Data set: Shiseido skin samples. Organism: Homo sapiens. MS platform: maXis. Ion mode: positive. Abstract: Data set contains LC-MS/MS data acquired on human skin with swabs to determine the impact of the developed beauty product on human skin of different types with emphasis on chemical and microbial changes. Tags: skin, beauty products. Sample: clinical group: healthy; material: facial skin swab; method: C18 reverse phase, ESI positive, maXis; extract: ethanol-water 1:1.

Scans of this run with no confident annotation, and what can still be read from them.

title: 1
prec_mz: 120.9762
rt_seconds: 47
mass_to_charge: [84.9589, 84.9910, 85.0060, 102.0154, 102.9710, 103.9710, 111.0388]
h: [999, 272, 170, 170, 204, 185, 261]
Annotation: Reads as inorganic or metal-containing ion. A better scan would help confirm this. Estimated probability 0.70.

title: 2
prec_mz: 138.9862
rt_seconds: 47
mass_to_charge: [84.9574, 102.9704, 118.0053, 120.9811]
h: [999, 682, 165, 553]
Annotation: Reads as inorganic or metal-containing ion. A better scan would help confirm this. Estimated probability 0.75.

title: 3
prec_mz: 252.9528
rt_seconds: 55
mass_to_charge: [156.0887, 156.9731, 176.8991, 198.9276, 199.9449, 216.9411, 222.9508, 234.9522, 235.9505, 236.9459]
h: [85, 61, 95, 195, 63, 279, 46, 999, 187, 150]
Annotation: Reads as inorganic or metal-containing ion. Estimated probability 0.80.

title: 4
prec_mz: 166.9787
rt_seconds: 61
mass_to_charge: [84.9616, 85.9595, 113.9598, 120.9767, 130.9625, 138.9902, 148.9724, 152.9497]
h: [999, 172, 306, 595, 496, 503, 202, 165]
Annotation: Reads as inorganic or metal-containing ion. A better scan would help confirm this. Estimated probability 0.67.

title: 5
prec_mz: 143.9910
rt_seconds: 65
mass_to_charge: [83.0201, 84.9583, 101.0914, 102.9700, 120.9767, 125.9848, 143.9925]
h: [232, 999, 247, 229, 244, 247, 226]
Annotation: Reads as inorganic or metal-containing ion. Estimated probability 0.80.

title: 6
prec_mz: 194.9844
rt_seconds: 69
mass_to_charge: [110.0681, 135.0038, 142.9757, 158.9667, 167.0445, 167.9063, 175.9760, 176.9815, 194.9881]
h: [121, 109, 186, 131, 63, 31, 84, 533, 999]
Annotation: Reads as inorganic or metal-containing ion. A better scan would help confirm this. Estimated probability 0.78.

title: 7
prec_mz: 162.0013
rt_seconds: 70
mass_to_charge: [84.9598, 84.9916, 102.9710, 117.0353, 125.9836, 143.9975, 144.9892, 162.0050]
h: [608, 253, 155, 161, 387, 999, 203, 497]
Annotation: Reads as inorganic or metal-containing ion. Estimated probability 0.80.

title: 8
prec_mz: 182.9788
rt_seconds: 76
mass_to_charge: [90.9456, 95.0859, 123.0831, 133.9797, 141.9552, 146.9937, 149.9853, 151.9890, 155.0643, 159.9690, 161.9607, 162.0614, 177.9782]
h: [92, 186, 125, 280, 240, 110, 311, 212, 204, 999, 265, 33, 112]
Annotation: Reads as inorganic or metal-containing ion. A better scan would help confirm this. Estimated probability 0.78.

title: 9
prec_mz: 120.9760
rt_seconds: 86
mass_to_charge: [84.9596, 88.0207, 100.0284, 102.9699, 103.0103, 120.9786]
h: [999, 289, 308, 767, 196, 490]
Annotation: Reads as inorganic or metal-containing ion. A better scan would help confirm this. Estimated probability 0.69.

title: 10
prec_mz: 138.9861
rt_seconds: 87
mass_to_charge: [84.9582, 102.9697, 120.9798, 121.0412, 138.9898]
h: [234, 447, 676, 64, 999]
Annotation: Reads as inorganic or metal-containing ion. A better scan would help confirm this. Estimated probability 0.78.

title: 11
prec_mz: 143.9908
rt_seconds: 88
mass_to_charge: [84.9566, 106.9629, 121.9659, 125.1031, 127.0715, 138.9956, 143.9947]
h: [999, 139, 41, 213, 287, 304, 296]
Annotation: Reads as inorganic or metal-containing ion. A better scan would help confirm this. Estimated probability 0.68.

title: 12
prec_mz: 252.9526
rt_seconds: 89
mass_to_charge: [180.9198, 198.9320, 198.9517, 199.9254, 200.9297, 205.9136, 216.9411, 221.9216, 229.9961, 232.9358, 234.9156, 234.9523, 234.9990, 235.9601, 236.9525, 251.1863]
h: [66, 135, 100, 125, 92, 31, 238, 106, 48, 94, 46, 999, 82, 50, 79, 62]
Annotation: Reads as inorganic or metal-containing ion. Estimated probability 0.80.

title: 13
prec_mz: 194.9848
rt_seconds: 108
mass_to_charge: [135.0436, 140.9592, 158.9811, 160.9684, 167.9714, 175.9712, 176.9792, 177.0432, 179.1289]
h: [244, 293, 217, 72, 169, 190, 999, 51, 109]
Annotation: Reads as inorganic or metal-containing ion. A better scan would help confirm this. Estimated probability 0.78.

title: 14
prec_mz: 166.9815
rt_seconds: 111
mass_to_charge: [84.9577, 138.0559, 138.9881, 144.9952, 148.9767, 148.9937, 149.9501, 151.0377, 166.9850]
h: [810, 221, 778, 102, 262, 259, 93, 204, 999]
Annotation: Reads as inorganic or metal-containing ion. A better scan would help confirm this. Estimated probability 0.68.

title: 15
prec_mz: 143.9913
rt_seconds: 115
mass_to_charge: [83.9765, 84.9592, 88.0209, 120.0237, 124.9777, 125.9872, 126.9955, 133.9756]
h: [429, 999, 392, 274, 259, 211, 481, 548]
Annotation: Reads as inorganic or metal-containing ion. A better scan would help confirm this. Estimated probability 0.70.

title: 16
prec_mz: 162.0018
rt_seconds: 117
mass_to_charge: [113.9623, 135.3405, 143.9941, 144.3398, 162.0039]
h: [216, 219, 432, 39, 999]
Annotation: Reads as inorganic or metal-containing ion. A better scan would help confirm this. Estimated probability 0.77.

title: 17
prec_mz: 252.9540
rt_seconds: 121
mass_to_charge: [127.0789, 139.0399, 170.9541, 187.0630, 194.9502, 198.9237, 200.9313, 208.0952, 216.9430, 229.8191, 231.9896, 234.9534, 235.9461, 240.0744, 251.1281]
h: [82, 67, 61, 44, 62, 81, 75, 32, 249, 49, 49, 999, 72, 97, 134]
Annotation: Reads as inorganic or metal-containing ion. Estimated probability 0.80.

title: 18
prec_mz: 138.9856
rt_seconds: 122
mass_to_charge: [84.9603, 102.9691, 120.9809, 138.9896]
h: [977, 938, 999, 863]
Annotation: Reads as inorganic or metal-containing ion. A better scan would help confirm this. Estimated probability 0.70.

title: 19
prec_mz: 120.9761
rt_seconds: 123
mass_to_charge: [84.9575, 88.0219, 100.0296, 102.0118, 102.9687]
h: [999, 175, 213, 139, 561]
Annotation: Reads as inorganic or metal-containing ion. A better scan would help confirm this. Estimated probability 0.57.

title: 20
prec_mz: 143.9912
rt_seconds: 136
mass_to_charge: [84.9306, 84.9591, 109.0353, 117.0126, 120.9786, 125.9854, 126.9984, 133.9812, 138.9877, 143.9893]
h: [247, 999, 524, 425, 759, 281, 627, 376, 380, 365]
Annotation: Reads as inorganic or metal-containing ion. A better scan would help confirm this. Estimated probability 0.71.

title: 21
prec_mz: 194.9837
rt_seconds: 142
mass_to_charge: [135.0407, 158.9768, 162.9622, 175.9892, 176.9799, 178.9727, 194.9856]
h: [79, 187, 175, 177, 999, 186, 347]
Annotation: Reads as inorganic or metal-containing ion. A better scan would help confirm this. Estimated probability 0.77.

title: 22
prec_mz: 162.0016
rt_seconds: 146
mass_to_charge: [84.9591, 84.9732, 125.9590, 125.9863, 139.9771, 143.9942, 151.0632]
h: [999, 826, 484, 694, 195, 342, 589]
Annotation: Reads as inorganic or metal-containing ion. A better scan would help confirm this. Estimated probability 0.76.

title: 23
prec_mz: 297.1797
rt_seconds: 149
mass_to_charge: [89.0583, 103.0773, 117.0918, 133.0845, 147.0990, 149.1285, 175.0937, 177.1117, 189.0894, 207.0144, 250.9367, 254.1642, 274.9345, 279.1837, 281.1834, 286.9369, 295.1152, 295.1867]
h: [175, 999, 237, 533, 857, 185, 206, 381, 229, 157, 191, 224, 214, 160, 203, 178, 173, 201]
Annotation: Fragments with one fitting formula: 103.0773 C5H11O2+, 89.0583 C4H9O2+. Commonly read as 89.0583 (polyethylene glycol unit), though other structures fit.

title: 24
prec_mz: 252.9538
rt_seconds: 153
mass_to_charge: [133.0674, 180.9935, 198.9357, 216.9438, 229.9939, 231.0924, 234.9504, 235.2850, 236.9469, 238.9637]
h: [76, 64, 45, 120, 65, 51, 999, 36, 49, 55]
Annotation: Reads as inorganic or metal-containing ion. Estimated probability 0.80.

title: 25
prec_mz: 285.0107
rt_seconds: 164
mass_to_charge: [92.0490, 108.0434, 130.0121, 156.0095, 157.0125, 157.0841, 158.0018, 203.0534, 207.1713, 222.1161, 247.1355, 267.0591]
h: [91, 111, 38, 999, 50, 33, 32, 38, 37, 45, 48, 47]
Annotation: Candidate ion formulas, none certain: C9H9N4O3S2+ (score 0.18, explains 55%).
